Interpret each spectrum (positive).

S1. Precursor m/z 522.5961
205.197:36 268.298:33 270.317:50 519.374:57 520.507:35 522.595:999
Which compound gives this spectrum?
Best ion formula, uncertain: C36H76N+. Retention time: 11.6 min.

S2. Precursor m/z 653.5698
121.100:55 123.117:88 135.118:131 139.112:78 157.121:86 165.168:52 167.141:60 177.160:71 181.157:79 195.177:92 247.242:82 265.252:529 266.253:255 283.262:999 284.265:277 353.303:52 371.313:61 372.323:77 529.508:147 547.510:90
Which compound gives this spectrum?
No formula scored well. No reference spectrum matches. Retention time: 11.2 min.

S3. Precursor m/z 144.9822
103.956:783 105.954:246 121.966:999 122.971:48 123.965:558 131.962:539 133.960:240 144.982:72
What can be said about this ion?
Likely inorganic or metal-containing ion. Retention time: 11.4 min.

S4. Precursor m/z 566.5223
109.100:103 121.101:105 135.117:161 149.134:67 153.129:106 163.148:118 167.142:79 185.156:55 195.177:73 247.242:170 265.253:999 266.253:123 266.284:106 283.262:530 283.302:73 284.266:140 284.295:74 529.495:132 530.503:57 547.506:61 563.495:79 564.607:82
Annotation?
Best ion formula, uncertain: C36H69O4+. What was isolated is the M+1 isotope of that ion. Retention time: 11.8 min.

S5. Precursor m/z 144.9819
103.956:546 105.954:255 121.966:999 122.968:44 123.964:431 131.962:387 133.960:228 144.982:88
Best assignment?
Likely inorganic or metal-containing ion. Retention time: 13.7 min.

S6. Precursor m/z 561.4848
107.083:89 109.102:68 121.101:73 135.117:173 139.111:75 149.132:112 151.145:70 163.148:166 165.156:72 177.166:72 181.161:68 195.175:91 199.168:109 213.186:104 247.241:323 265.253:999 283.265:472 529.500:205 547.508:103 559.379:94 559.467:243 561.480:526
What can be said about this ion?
Formula candidates: C36H65O4+ (72% of fragment height). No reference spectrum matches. Retention time: 12.1 min.

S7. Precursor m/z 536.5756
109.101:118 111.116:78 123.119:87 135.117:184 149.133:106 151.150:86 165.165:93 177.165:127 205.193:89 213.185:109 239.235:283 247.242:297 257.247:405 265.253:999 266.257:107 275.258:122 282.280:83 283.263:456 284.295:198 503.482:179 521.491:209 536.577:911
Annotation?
Best ion formula, uncertain: C36H74NO+. This scan alone may not settle the call. Retention time: 11.9 min.

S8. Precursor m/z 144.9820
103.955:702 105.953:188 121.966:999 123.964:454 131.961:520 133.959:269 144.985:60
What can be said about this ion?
Likely inorganic or metal-containing ion. Retention time: 13.7 min.

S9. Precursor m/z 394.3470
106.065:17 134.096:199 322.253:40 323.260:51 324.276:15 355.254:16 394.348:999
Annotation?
[M+H]+ of C28H43N; best candidate, uncertain: DODPA, CC(C)(C)CC(C)(C)c1ccc(Nc2ccc(C(C)(C)CC(C)(C)C)cc2)cc1. Likely class: Benzene and substituted derivatives. Retention time: 12.1 min.
Peak formulas, by exact mass: 106.065 C7H8N+; 134.096 C9H12N+; 322.253 C23H32N+ (C5H12 lost); 323.260 C23H33N+•; 394.348 precursor
Possible structures for C28H43N [M+H]+ (probability): DODPA, CC(C)(C)CC(C)(C)c1ccc(Nc2ccc(C(C)(C)CC(C)(C)C)cc2)cc1: 0.69; CCCCCC(C)(C)c1ccc(Nc2ccc(C(C)(C)CCCCC)cc2)cc1: 0.12; CCC(C)(C)C(C)(C)c1ccc(Nc2ccc(C(C)(C)C(C)(C)CC)cc2)cc1: 0.04; none of these: 0.15

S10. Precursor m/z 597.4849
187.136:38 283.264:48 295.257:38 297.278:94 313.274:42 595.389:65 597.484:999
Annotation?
Tentatively CCCCCC=CCC=CCCCCCCCC(=O)OC(CC=CCCCCCCCC(=O)OC)CCCCCC or a related isomer (C37H66O4, [M+Na]+). Likely class: Fatty Acyls. This ion alone may not settle the call. Retention time: 11.7 min.
Peak formulas, by exact mass: 283.264 C18H35O2+; 297.278 C19H37O2+; 313.274 C19H37O3+; 597.484 precursor

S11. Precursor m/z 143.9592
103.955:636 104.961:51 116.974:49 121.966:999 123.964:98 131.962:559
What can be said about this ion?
Likely inorganic or metal-containing ion. Retention time: 13.7 min.

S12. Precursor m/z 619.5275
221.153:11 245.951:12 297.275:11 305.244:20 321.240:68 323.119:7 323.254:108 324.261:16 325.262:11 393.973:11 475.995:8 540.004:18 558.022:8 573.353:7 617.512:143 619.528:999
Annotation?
Best ion formula, uncertain: C37H72NaO5+. Retention time: 12.6 min.
Peak formulas, by exact mass: 221.153 C14H21O2+; 305.244 C18H34NaO2+; 323.254 C18H36NaO3+; 619.528 precursor

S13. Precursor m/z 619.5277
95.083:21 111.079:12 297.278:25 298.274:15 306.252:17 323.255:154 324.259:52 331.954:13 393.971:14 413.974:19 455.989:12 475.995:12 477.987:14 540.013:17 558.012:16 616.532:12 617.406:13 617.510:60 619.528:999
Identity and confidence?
Best ion formula, uncertain: C39H71O5+. This scan alone may not settle the call. Retention time: 12.7 min.

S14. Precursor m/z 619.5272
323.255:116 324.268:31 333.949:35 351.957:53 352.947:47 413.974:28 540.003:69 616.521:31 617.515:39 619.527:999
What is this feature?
Likely inorganic or metal-containing ion. Retention time: 12.7 min.

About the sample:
Mass spectrometer: maXis
Study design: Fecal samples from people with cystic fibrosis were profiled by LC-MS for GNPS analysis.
Sample: run type: blank
Project: CF Fecal study
